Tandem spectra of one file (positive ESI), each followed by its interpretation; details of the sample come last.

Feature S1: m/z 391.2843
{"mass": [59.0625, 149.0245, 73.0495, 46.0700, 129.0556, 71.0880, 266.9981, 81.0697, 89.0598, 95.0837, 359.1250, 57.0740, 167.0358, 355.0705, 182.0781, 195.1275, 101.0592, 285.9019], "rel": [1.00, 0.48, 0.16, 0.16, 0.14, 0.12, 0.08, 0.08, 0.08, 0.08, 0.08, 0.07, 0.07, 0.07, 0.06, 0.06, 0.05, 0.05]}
Ion formula probably C24H39O4+. Much of the strong signal is not assigned to this ion.

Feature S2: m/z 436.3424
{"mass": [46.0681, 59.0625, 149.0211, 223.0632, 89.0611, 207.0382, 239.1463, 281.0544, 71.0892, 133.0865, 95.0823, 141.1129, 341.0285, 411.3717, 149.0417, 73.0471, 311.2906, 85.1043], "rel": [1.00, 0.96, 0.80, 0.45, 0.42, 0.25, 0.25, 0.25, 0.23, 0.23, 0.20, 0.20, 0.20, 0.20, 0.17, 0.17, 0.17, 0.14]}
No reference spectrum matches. No formula scored well. Fragments with one fitting formula: 89.0611 C4H9O2+.

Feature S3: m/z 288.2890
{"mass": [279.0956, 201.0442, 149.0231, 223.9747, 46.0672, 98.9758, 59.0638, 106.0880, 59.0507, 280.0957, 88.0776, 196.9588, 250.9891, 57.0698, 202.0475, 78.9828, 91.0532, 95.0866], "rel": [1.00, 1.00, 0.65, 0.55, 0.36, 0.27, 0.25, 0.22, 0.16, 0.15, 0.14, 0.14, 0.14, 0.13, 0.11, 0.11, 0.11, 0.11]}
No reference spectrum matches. No formula scored well. Fragments with one fitting formula: 106.0880 C4H12NO2+, 88.0776 C4H10NO+, 59.0507 C3H7O+, 57.0698 C4H9+.

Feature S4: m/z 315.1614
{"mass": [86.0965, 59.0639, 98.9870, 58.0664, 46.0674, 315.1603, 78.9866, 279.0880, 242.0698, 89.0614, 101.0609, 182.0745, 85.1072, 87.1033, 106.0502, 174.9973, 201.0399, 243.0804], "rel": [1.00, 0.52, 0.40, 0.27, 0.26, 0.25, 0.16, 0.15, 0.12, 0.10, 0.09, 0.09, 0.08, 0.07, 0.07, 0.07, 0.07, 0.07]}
Tentatively Clomipramine, CN(C)CCCN1c2ccccc2CCc2ccc(Cl)cc21 (C19H23ClN2, [M+H]+). (p = 0.56).
Possible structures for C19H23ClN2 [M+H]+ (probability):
- Clomipramine, CN(C)CCCN1c2ccccc2CCc2ccc(Cl)cc21: 56%
- CN(C)CCCN1C2=CC(Cl)=CCC2=CCc2ccccc21: 3%
- none of these: 41%
Fragment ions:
- 58.0664 = C3H8N+
- 86.0965 = C5H12N+
- 182.0745 = C10H13ClN+ (C9H11N lost)
- 315.1603 = C19H24ClN2+ precursor

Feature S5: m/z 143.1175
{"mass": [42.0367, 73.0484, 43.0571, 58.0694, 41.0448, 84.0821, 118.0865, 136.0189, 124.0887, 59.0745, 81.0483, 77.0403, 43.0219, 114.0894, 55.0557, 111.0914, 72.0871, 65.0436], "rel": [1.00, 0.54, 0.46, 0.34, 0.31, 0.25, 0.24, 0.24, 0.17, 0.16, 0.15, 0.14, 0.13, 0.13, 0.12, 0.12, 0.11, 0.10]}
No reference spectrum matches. No formula scored well. Mass differences fit CH4O to 111.0914. Fragments with one fitting formula: 84.0821 C5H10N+, 55.0557 C4H7+.

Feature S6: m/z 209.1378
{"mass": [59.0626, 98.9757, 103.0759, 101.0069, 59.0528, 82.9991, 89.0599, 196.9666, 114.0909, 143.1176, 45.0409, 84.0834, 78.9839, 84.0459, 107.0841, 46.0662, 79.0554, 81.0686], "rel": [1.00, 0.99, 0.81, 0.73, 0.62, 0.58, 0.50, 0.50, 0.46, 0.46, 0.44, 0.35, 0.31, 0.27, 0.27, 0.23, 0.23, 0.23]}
Ion formula probably C9H21O5+. Much of the strong signal is not assigned to this ion.

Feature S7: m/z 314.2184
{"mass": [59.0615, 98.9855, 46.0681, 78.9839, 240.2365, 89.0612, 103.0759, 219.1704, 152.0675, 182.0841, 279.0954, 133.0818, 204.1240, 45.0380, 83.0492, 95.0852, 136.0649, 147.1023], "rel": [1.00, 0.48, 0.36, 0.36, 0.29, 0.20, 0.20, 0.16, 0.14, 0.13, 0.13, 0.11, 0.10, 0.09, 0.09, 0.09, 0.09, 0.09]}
Ion formula probably C13H32NO7+. The call may need more than this one scan. Much of the strong signal is not assigned to this ion.

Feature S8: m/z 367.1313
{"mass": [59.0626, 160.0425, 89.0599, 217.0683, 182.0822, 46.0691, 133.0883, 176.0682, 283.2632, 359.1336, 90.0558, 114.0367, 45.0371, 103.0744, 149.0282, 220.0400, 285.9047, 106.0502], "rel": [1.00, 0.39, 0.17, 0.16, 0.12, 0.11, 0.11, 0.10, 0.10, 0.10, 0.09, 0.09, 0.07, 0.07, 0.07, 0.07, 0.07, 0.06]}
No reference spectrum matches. No formula scored well. Fragments with one fitting formula: 106.0502 C3H8NO3+, 90.0558 C3H8NO2+, 89.0599 C4H9O2+.
